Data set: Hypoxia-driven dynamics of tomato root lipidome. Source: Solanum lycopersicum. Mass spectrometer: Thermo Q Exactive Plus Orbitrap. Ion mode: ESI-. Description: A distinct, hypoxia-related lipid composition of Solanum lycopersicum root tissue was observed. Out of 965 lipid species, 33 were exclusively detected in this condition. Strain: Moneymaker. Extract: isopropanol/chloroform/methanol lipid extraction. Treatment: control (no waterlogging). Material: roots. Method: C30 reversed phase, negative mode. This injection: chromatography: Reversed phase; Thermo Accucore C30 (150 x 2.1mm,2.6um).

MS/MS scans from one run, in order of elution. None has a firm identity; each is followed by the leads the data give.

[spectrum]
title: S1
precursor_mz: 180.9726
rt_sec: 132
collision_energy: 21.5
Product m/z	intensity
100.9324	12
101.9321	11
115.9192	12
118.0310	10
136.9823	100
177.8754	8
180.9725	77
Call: Likely inorganic or metal-containing ion.

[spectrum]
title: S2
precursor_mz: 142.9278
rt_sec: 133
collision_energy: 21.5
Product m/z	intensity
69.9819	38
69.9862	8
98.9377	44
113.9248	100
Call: Likely inorganic or metal-containing ion. A better scan would help confirm this.

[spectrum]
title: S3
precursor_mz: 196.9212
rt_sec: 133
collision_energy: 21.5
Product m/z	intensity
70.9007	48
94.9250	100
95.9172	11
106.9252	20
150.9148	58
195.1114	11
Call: Likely inorganic or metal-containing ion.

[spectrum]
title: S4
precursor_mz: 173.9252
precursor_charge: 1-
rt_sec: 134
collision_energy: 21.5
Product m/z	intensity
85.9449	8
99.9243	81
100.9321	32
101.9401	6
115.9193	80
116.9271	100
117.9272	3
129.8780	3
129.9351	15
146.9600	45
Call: Likely inorganic or metal-containing ion.

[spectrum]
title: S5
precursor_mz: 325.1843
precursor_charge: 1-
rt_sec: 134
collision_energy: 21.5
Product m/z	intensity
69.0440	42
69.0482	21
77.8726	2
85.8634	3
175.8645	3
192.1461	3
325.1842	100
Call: Composition C18H29O3S-; not identified further. A better scan would help confirm this.

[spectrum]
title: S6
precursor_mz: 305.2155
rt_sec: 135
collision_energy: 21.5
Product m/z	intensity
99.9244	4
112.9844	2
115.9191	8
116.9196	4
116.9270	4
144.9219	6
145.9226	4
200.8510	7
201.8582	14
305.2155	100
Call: Tentative composition C16H33O3S-. The spectrum may be mixed.

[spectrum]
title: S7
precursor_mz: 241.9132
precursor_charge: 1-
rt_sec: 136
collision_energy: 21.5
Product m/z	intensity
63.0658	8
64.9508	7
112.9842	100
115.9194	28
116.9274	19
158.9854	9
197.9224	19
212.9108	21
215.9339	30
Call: Likely inorganic or metal-containing ion.

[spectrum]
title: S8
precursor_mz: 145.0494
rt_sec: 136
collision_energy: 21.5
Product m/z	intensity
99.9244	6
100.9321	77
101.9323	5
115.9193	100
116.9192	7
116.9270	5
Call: Likely inorganic or metal-containing ion. The spectrum may be mixed.

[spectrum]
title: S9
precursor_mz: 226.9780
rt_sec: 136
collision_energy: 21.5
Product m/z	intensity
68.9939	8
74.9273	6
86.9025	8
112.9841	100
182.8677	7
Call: Likely inorganic or metal-containing ion.

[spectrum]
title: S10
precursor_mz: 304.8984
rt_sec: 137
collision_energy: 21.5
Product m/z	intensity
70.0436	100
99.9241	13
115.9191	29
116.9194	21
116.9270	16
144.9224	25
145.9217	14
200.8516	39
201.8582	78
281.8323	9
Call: Likely inorganic or metal-containing ion.

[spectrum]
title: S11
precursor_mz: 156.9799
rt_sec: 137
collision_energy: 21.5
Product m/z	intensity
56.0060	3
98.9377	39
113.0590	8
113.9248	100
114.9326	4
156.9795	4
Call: Likely inorganic or metal-containing ion.

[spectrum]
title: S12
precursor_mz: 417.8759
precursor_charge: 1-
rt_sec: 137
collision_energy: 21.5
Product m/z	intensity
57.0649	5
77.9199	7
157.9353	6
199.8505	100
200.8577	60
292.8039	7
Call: Likely inorganic or metal-containing ion.

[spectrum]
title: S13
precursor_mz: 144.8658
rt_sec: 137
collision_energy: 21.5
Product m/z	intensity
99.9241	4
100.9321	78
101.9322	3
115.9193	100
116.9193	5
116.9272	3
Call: Likely inorganic or metal-containing ion. The spectrum may be mixed.

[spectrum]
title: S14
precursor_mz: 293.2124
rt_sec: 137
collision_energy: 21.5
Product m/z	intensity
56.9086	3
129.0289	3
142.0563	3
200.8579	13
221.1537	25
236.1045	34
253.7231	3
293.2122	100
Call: Composition C18H29O3-; not identified further. A better scan would help confirm this. The spectrum may be mixed.

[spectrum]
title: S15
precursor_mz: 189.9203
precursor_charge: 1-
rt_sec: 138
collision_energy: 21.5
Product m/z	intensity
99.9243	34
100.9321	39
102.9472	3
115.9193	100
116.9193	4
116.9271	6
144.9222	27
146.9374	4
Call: Likely inorganic or metal-containing ion.

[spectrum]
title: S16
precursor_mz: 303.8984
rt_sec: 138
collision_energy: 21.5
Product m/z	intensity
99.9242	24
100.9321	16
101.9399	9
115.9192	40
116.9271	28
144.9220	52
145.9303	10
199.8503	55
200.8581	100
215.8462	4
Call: Likely inorganic or metal-containing ion.

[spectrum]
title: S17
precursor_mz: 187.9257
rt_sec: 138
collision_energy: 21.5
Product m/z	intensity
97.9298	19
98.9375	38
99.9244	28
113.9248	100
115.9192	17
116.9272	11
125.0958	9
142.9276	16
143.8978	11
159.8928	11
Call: Likely inorganic or metal-containing ion.

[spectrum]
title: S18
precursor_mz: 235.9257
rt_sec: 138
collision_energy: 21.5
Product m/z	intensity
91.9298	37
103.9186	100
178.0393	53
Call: Likely inorganic or metal-containing ion. A better scan would help confirm this.

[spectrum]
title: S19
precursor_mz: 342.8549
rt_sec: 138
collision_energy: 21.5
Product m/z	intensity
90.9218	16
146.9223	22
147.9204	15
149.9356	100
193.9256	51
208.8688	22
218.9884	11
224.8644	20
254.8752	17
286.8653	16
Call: Likely inorganic or metal-containing ion.

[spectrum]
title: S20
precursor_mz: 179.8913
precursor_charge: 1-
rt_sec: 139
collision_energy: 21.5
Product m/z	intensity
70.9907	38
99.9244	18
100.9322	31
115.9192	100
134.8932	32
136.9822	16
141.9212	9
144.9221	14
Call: Likely inorganic or metal-containing ion.

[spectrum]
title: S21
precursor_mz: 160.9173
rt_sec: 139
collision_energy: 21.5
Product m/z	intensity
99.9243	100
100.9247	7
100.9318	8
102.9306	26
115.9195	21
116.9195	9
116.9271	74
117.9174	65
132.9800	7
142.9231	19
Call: Likely inorganic or metal-containing ion. The spectrum may be mixed.

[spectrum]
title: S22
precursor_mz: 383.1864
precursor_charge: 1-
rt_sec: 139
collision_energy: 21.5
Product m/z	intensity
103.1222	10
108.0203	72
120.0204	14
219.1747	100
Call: Tentative composition C23H27O5-.
Annotated peaks: 219.1747 C15H23O-

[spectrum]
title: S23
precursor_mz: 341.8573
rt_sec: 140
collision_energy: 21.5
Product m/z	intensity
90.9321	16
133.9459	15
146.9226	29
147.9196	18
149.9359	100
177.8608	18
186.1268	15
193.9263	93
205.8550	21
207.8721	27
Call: Likely inorganic or metal-containing ion.

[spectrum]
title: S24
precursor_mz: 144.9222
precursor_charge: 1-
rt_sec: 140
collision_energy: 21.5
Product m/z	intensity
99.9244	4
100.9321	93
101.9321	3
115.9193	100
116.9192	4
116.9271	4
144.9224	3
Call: Likely inorganic or metal-containing ion.

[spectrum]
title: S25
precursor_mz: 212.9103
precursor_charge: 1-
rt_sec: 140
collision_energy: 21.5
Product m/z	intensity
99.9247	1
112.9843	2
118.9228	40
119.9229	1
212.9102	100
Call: Likely inorganic or metal-containing ion.

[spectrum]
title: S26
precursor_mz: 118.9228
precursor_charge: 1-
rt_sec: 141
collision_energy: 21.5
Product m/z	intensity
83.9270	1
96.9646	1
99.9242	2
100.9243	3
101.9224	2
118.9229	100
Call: Likely inorganic or metal-containing ion.

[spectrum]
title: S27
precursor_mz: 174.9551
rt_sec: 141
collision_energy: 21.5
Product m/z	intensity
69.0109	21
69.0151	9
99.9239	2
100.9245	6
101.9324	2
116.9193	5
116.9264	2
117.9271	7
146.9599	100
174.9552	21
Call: Likely inorganic or metal-containing ion.

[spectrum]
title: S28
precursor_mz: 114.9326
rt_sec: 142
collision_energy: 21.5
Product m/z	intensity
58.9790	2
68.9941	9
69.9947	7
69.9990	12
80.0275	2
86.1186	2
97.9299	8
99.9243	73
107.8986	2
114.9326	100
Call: Likely inorganic or metal-containing ion. A better scan would help confirm this.

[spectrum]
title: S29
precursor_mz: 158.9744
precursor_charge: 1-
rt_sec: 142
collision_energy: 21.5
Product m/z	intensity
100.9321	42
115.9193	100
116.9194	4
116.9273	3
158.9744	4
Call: Likely inorganic or metal-containing ion.

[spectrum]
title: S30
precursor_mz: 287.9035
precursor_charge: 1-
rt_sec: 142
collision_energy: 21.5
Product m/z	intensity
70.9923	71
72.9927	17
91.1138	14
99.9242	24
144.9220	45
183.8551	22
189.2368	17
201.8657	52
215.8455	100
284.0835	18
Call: Likely inorganic or metal-containing ion.
